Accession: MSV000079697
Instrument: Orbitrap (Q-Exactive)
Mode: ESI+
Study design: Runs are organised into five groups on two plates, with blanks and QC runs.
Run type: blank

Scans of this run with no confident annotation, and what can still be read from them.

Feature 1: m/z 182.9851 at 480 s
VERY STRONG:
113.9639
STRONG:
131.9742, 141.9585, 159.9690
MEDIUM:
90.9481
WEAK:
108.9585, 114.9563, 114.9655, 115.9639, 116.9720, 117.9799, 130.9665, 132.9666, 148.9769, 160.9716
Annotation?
Reads as inorganic or metal-containing ion.

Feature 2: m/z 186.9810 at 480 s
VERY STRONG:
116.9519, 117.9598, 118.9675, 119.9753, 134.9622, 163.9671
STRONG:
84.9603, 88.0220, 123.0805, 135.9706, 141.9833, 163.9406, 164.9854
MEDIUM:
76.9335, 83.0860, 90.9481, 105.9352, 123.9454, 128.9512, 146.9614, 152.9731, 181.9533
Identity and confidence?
Reads as inorganic or metal-containing ion.

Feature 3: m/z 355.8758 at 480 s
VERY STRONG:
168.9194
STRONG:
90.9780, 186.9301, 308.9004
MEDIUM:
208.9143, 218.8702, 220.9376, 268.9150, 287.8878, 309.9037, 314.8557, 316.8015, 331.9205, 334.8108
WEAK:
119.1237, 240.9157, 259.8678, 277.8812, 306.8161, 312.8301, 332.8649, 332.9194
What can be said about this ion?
Reads as inorganic or metal-containing ion.

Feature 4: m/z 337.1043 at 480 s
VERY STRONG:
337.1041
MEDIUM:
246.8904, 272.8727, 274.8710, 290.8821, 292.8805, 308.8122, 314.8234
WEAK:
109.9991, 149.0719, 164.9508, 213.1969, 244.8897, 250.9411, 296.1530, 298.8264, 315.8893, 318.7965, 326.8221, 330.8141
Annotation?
Composition C18H18NaO5+; not identified further. This ion alone may not settle the call.

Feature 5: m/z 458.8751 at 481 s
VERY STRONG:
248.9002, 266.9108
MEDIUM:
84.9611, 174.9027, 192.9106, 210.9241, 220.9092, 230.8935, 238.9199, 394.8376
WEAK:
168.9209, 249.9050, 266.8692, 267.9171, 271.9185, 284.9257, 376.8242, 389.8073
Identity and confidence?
Reads as inorganic or metal-containing ion.

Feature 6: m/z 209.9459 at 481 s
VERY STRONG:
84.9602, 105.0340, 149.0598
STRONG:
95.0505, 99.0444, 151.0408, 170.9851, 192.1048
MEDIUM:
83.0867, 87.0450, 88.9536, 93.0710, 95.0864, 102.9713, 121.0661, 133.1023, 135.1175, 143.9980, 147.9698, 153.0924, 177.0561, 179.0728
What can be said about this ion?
Reads as inorganic or metal-containing ion. A better scan would help confirm this.

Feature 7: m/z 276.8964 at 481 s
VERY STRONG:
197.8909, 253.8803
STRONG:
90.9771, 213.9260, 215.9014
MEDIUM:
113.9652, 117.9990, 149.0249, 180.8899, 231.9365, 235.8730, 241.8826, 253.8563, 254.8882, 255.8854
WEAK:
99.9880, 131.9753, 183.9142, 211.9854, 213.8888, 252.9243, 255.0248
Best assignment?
Reads as inorganic or metal-containing ion.

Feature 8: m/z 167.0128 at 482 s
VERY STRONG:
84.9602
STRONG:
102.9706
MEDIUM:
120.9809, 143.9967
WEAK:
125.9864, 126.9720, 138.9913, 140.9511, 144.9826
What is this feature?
Reads as inorganic or metal-containing ion.
